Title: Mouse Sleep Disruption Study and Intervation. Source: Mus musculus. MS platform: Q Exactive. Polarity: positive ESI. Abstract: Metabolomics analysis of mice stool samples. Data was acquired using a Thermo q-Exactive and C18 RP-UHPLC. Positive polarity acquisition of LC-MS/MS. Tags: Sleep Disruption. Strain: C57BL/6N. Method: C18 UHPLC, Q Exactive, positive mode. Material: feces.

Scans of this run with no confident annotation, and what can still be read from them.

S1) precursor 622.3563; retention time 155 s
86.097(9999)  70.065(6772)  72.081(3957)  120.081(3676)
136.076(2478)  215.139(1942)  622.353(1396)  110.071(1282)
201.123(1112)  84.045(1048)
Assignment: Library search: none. Formula: undetermined. Small ions: 86.097 C5H12N+, 84.045 C4H6NO+, 72.081 C4H10N+, 70.065 C4H8N+.

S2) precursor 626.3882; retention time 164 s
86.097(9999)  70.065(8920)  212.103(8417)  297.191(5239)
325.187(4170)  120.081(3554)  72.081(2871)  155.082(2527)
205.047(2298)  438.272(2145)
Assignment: [M+H]+ of C29H51N7O8; a weak lead is CCC(C)C(NC(=O)CNC(=O)C(CC(C)C)NC(=O)C1CCCN1)C(=O)NC(C(=O)NCC(=O)NCC(=O)O)C(C)CC or something close to it. Class: Polypeptides.
Peaks:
70.065 = C4H8N+
72.081 = C4H10N+
86.097 = C5H12N+
155.082 = C7H11N2O2+
205.047 = C7H5N6O2+
212.103 = C9H14N3O3+
438.272 = C21H36N5O5+ (loss of C8H16N2O3)

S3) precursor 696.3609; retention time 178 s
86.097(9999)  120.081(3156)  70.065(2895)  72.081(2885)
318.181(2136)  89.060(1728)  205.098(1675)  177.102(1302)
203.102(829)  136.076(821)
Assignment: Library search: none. Formula: undetermined. Small ions: 89.060 C4H9O2+, 86.097 C5H12N+, 72.081 C4H10N+, 70.065 C4H8N+.

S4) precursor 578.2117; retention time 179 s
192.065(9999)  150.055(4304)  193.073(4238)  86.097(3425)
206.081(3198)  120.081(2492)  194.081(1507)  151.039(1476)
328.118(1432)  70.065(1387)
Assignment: [M+H]+ of C30H31N3O9; a weak lead is CC(=O)NCCc1ccc2c(c1)OC(c1ccc3c(c1)OC(NC(C)=O)C(c1ccc(O)c(O)c1)O3)C(NC(C)=O)O2 or something close to it.
Ranked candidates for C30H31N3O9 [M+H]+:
11% CC(=O)NCCc1ccc2c(c1)OC(NC(C)=O)C(c1ccc3c(c1)OC(NC(C)=O)C(c1ccc(O)c(O)c1)O3)O2
11% CC(=O)NCCc1ccc2c(c1)OC(c1ccc3c(c1)OC(NC(C)=O)C(c1ccc(O)c(O)c1)O3)C(NC(C)=O)O2
11% CC(=O)NCCc1ccc2c(c1)OC(c1ccc3c(c1)OC(c1ccc(O)c(O)c1)C(NC(C)=O)O3)C(NC(C)=O)O2
10% CC(=O)NCCc1ccc2c(c1)OC(NC(C)=O)C(c1ccc3c(c1)OC(c1ccc(O)c(O)c1)C(NC(C)=O)O3)O2
57% none of these
Peaks:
70.065 = C4H8N+
86.097 = C5H12N+
150.055 = C8H8NO2+
151.039 = C8H7O3+
192.065 = C10H10NO3+
193.073 = C10H11NO3+•
194.081 = C10H12NO3+
206.081 = C11H12NO3+
328.118 = C18H18NO5+

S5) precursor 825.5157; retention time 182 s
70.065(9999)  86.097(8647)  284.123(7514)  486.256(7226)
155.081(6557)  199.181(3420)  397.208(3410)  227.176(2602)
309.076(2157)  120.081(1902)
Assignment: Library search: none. Formula: undetermined. Small ions: 86.097 C5H12N+, 70.065 C4H8N+.

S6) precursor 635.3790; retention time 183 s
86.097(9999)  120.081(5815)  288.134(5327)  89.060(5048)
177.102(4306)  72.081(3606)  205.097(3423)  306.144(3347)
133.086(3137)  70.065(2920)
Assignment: Best ion formula, uncertain: C31H51N6O8+. Another ion of the same compound would help confirm this.
Peaks:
70.065 = C4H8N+
72.081 = C4H10N+
86.097 = C5H12N+
177.102 = C10H13N2O+
205.097 = C11H13N2O2+
288.134 = C15H18N3O3+
306.144 = C15H20N3O4+

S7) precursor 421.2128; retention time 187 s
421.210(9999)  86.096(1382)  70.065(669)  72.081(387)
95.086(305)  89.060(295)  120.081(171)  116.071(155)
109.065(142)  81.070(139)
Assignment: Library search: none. Tentative formulas, best first: C25H29N2O4+ (93% of fragment height). Small ions: 116.071 C5H10NO2+, 95.086 C7H11+, 89.060 C4H9O2+, 86.096 C5H12N+, 81.070 C6H9+, 72.081 C4H10N+, 70.065 C4H8N+.

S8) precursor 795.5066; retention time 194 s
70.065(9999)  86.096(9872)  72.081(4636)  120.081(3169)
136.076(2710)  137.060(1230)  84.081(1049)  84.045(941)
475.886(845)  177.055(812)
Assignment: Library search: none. Formula: undetermined. Small ions: 86.096 C5H12N+, 84.081 C5H10N+, 84.045 C4H6NO+, 72.081 C4H10N+, 70.065 C4H8N+.

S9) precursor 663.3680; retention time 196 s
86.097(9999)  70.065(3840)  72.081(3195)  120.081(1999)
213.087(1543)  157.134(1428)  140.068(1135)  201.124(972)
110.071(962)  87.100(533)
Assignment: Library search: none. Formula: undetermined. Small ions: 86.097 C5H12N+, 72.081 C4H10N+, 70.065 C4H8N+.

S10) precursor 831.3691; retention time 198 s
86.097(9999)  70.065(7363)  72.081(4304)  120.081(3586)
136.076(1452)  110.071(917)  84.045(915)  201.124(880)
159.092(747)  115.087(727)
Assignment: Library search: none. Formula: undetermined. Small ions: 115.087 C5H11N2O+, 110.071 C5H8N3+, 86.097 C5H12N+, 84.045 C4H6NO+, 72.081 C4H10N+, 70.065 C4H8N+.

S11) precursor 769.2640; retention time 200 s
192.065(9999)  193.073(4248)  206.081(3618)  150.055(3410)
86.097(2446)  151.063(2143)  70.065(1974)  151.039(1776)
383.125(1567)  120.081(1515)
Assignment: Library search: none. Formula: undetermined. Small ions: 86.097 C5H12N+, 70.065 C4H8N+.

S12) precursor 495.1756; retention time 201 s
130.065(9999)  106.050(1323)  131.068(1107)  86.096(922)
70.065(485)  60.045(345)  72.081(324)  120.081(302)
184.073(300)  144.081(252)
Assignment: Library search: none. Tentative formulas, best first: C26H27N2O8+ (90% of fragment height). Small ions: 130.065 C9H8N+, 106.050 C3H8NO3+, 86.096 C5H12N+.

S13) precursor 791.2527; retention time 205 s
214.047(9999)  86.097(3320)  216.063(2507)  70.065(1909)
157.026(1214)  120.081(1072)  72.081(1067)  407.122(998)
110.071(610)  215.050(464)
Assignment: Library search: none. Formula: undetermined. Small ions: 86.097 C5H12N+, 72.081 C4H10N+, 70.065 C4H8N+.

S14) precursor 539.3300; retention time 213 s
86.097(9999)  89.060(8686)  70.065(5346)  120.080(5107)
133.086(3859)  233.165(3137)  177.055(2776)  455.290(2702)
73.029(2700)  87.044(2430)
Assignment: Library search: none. Formula: undetermined. Small ions: 89.060 C4H9O2+, 87.044 C4H7O2+, 86.097 C5H12N+, 73.029 C3H5O2+, 70.065 C4H8N+.

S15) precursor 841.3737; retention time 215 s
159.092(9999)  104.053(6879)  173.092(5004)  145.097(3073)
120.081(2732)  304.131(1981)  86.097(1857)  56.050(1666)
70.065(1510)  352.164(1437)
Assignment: Best ion formula, uncertain: C43H53N8O8S+.
Peaks:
56.050 = C3H6N+
70.065 = C4H8N+
86.097 = C5H12N+
104.053 = C4H10NS+
145.097 = C6H13N2O2+
159.092 = C10H11N2+
173.092 = C7H13N2O3+

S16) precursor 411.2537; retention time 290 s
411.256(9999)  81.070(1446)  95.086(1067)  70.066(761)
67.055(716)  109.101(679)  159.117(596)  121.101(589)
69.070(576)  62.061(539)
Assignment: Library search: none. Formula: undetermined. Small ions: 159.117 C12H15+, 121.101 C9H13+, 109.101 C8H13+, 95.086 C7H11+, 81.070 C6H9+, 70.066 C4H8N+, 69.070 C5H9+, 67.055 C5H7+, 62.061 C2H8NO+.
